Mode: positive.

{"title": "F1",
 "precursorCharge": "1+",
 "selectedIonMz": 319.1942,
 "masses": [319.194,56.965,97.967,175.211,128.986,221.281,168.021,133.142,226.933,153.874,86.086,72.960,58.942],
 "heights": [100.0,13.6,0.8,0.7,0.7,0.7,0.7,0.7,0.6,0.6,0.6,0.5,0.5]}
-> Probably not a sample metabolite as such: calcium adduct ion, CaC18H31O2+. RT = 7.9 min

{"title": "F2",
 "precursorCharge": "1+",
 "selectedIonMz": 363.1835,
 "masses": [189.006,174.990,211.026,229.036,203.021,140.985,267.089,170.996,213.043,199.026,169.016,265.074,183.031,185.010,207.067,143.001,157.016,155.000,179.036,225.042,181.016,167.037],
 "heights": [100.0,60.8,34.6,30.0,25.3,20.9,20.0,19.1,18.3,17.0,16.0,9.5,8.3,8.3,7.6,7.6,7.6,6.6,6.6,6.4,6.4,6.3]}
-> Reads as metal adduct ion. RT = 8.1 min

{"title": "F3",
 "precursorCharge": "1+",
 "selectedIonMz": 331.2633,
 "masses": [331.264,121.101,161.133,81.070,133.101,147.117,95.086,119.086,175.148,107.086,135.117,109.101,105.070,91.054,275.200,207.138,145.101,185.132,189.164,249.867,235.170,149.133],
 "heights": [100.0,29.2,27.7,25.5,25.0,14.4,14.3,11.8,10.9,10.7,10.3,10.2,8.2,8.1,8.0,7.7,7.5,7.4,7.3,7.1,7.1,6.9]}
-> A weak lead: FA 22:4;O, C22H36O3, [M+H-H2O]+. RT = 8.0 min.
Annotated peaks: 331.264: C22H35O2+ precursor; 275.200: C18H27O2+ loss of C4H8; 235.170: C15H23O2+ loss of C7H12; 207.138: C13H19O2+ loss of C9H16; 189.164: C14H21+ loss of C8H14O2; 185.132: C14H17+ loss of C8H18O2; 175.148: C13H19+ loss of C9H16O2; 161.133: C12H17+ loss of C10H18O2; 149.133: C11H17+ loss of C11H18O2; 147.117: C11H15+ loss of C11H20O2; 145.101: C11H13+ loss of C11H22O2; 135.117: C10H15+ loss of C12H20O2; 133.101: C10H13+ loss of C12H22O2; 121.101: C9H13+; 119.086: C9H11+; 109.101: C8H13+; 107.086: C8H11+; 105.070: C8H9+; 95.086: C7H11+; 91.054: C7H7+; 81.070: C6H9+

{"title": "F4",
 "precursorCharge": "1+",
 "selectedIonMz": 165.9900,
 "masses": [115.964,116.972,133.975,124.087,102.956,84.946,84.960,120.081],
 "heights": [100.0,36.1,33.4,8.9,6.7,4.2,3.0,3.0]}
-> Reads as inorganic or metal-containing ion. RT = 7.9 min

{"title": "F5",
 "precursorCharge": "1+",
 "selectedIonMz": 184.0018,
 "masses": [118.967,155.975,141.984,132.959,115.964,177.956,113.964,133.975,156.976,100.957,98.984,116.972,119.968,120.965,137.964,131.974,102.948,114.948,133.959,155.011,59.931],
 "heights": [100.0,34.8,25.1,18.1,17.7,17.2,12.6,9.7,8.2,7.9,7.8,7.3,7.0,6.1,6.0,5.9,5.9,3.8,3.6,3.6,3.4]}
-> Reads as inorganic or metal-containing ion. RT = 8.1 min

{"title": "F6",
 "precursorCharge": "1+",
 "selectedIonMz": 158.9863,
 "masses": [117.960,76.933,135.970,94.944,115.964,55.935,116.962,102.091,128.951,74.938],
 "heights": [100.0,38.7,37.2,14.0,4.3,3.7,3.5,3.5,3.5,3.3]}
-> Reads as inorganic or metal-containing ion. RT = 8.2 min

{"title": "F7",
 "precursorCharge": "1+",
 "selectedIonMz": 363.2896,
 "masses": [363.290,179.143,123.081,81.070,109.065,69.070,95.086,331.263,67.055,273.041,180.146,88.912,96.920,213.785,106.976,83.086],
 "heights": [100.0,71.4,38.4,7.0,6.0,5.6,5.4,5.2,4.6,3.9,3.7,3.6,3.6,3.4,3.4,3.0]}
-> Tentatively methyl 11-(3,4-dimethyl-5-pentylfuran-2-yl)undec-10-enoate, CCCCCc1oc(C=CCCCCCCCCC(=O)OC)c(C)c1C or a related isomer (C23H38O3, [M+H]+). Likely class: Fatty Acyls. RT = 8.0 min.
Ranked candidates for C23H38O3 [M+H]+: methyl 11-(3,4-dimethyl-5-pentylfuran-2-yl)undec-10-enoate, CCCCCc1oc(C=CCCCCCCCCC(=O)OC)c(C)c1C 54%; other 46%
Annotated peaks: 363.290: C23H39O3+ precursor; 331.263: C22H35O2+ loss of CH4O; 179.143: C12H19O+ loss of C11H20O2; 123.081: C8H11O+; 109.065: C7H9O+; 95.086: C7H11+; 83.086: C6H11+; 81.070: C6H9+; 69.070: C5H9+; 67.055: C5H7+

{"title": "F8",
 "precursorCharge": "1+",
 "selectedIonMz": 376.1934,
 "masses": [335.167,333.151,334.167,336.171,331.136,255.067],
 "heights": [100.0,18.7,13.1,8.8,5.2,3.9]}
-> Ranked ion formulas (unconfirmed): C21H30NO3S+ 0.60. Top candidate: [M+H]+ of C21H29NO3S. Assuming C21H30NO3S+: fragments: 335.167 C19H27O3S+, 333.151 C19H25O3S+, 331.136 C19H23O3S+. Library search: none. RT = 7.9 min

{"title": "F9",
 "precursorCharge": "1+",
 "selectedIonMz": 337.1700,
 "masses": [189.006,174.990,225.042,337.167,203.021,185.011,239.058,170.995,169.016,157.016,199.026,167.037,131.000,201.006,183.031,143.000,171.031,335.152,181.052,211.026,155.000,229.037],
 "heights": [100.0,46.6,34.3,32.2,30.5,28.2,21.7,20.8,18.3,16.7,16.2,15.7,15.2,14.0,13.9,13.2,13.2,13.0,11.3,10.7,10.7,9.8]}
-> Probably not a sample metabolite as such: nickel adduct ion, NiC15H35O2S+. RT = 7.9 min

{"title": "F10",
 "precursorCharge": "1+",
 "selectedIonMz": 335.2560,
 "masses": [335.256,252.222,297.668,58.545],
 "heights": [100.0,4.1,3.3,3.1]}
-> Composition C19H36NaO3+; not identified further. This ion alone may not settle the call. RT = 8.1 min

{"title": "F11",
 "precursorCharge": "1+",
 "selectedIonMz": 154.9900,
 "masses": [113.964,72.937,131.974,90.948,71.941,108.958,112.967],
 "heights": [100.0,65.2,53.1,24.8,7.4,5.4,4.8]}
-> Reads as inorganic or metal-containing ion. RT = 8.1 min

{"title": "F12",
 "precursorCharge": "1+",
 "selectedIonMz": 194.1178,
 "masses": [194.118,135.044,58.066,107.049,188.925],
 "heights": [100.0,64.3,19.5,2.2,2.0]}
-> [M]+ of C11H16NO2; best candidate, uncertain: (4-carboxyphenyl)methyl-trimethylazanium, C[N+](C)(C)Cc1ccc(C(=O)O)cc1. RT = 8.0 min.
Ranked candidates for C11H16NO2 [M]+: (4-carboxyphenyl)methyl-trimethylazanium, C[N+](C)(C)Cc1ccc(C(=O)O)cc1 58%; (3-carboxyphenyl)methyl-trimethylazanium, C[N+](C)(C)Cc1cccc(C(=O)O)c1 6%; other 36%
Annotated peaks: 194.118: C11H16NO2+ precursor; 135.044: C8H7O2+ loss of C3H9N; 58.066: C3H8N+ loss of C8H8O2

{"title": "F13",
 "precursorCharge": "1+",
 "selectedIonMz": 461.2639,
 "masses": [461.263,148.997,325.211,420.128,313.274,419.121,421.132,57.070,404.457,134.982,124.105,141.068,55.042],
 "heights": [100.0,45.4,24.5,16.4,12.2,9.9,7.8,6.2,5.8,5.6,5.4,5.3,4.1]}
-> Tentative composition C21H43NaO7P+. RT = 7.9 min.
Ranked candidates for C21H43O7P [M+Na]+: CCCCCCCCCCCCCCCC(=O)OCC(O)COP(=O)(OC)OC 44%; CCCCCCCCCCCCCCCC(=O)OCC(O)COP(=O)(O)OCC 6%; other 50%
Annotated peaks: 461.263: C21H43NaO7P+ precursor; 313.274: C19H37O3+ loss of C2H6NaO4P; 148.997: C2H7NaO4P+; 134.982: CH5NaO4P+; 57.070: C4H9+

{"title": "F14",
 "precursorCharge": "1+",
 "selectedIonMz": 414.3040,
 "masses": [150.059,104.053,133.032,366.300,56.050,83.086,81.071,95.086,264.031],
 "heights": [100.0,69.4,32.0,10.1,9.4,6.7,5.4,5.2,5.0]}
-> Likely the lipid FA 18:1 amide of methionine (C23H43NO3S, [M+H]+). RT = 8.0 min.
Annotated peaks: 366.300: C22H40NO3+ loss of CH4S; 150.059: C5H12NO2S+; 133.032: C5H9O2S+; 104.053: C4H10NS+; 95.086: C7H11+; 83.086: C6H11+; 81.071: C6H9+; 56.050: C3H6N+

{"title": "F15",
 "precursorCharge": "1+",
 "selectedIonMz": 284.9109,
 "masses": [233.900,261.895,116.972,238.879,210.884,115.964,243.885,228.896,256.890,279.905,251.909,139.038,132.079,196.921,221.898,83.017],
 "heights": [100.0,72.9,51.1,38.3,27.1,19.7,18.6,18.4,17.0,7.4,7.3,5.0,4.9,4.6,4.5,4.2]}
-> Reads as inorganic or metal-containing ion. RT = 8.0 min

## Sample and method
Organism: Mus musculus
Instrument: Q Exactive
Run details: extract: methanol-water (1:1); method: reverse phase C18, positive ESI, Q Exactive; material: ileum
Project: ABX 3D Mouse Plates 1-16
Keywords: 3DMouse
